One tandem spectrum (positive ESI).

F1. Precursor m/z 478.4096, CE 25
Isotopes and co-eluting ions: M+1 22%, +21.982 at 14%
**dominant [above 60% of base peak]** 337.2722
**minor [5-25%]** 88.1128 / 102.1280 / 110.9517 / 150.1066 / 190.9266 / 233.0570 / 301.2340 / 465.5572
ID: Fragments with one fitting formula: 102.1280 C6H16N+, 88.1128 C5H14N+. Elutes at 4.0 min.

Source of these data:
Organism: Mus musculus
MS platform: Thermo Q Exactive Plus Orbitrap
Genotype: wild type
Method: positive mode, reversed phase C18
Treatment: 24 h fasting, no NAC
Material: liver
Sample: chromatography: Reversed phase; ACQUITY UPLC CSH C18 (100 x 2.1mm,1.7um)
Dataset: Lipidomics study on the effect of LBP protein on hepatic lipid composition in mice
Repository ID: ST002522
